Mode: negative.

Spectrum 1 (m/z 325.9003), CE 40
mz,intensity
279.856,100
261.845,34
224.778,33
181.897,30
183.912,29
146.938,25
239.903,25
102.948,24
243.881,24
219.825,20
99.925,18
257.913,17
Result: Likely inorganic or metal-containing ion. The spectrum may be mixed. Retention time: 175 s.

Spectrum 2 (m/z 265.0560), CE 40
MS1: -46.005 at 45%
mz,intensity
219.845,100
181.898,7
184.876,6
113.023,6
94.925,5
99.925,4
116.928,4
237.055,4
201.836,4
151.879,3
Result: Likely inorganic or metal-containing ion. Retention time: 176 s.

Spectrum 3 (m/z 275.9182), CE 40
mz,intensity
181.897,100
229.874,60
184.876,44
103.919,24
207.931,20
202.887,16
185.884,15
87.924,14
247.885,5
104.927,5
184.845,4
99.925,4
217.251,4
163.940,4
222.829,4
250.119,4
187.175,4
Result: Likely inorganic or metal-containing ion. The spectrum may be mixed. Retention time: 176 s.

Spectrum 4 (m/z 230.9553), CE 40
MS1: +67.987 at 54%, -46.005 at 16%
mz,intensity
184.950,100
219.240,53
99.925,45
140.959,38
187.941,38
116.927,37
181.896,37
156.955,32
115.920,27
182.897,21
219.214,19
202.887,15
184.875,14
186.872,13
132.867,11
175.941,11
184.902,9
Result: Likely inorganic or metal-containing ion. Retention time: 176 s.

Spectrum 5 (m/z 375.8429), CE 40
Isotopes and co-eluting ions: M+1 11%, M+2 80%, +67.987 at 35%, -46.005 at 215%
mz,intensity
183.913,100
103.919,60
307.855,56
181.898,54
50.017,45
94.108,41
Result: Likely inorganic or metal-containing ion. Retention time: 176 s.

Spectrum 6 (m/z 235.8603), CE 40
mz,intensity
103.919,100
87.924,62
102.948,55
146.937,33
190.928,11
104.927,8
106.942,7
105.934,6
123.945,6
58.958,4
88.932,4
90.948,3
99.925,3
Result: Likely inorganic or metal-containing ion. The spectrum may be mixed. Retention time: 176 s.

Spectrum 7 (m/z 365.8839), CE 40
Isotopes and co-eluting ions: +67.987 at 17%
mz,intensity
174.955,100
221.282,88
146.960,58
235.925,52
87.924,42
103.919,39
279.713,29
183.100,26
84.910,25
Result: Likely inorganic or metal-containing ion. Retention time: 176 s.

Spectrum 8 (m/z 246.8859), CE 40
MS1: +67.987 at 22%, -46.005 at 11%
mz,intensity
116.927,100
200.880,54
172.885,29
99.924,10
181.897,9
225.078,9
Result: Likely inorganic or metal-containing ion. Retention time: 176 s.

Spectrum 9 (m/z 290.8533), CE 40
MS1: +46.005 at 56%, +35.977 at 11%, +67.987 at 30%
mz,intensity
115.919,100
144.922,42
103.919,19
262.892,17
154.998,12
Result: Likely inorganic or metal-containing ion. Retention time: 176 s.

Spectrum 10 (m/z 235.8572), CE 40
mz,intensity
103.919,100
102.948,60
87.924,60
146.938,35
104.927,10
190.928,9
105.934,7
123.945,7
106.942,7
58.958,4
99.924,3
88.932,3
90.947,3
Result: Likely inorganic or metal-containing ion. The spectrum may be mixed. Retention time: 176 s.

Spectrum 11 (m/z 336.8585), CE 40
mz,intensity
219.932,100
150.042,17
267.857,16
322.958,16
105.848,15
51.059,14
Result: Likely inorganic or metal-containing ion. The spectrum may be mixed. Retention time: 176 s.

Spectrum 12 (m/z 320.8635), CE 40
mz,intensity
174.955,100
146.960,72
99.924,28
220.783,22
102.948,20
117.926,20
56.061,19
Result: Likely inorganic or metal-containing ion. The spectrum may be mixed. Retention time: 176 s.

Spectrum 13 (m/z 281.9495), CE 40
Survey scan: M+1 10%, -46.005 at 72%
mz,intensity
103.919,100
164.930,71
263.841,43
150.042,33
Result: Likely inorganic or metal-containing ion. Retention time: 177 s.

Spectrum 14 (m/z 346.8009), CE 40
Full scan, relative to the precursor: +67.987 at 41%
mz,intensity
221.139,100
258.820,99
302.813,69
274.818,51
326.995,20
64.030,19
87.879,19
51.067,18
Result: Likely inorganic or metal-containing ion. A better scan would help confirm this. Retention time: 177 s.

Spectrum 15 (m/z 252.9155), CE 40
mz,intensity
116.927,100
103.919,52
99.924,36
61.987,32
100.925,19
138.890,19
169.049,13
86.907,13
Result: Likely inorganic or metal-containing ion. The spectrum may be mixed. Retention time: 177 s.

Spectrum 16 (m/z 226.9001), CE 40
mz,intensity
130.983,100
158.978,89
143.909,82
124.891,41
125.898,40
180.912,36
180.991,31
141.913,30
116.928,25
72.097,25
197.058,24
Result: Likely inorganic or metal-containing ion. The spectrum may be mixed. Retention time: 177 s.

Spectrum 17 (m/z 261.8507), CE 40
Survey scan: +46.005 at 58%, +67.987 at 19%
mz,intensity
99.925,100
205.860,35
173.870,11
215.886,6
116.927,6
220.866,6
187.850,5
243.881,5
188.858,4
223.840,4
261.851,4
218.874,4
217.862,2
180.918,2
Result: Likely inorganic or metal-containing ion. Retention time: 177 s.

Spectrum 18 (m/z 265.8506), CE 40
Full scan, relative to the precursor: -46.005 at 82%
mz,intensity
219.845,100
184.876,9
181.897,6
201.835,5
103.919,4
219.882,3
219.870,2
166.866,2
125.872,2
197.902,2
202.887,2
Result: Likely inorganic or metal-containing ion. Retention time: 177 s.

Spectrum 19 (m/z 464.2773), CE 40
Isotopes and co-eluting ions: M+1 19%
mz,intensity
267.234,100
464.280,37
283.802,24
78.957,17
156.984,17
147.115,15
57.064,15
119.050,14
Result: Probably LPE 17:1, C22H44NO7P, as [M-H]-. Retention time: 177 s.
Assigned peaks: 78.957: O3P-; 119.050: C8H7O-; 147.115: C11H15-; 267.234: C17H31O2-; 464.280: C22H43NO7P- (precursor)

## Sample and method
Organism or sample type: Edwardsiella tarda
MS platform: Agilent 6470A
Preparation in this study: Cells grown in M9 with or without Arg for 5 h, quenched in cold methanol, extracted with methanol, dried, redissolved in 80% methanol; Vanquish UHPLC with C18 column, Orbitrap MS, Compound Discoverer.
This injection: treatment: exogenous L-arginine; material: Bacterial cells; time: 5 h; strain: ATCC 15947; medium: M9 minimal medium
Data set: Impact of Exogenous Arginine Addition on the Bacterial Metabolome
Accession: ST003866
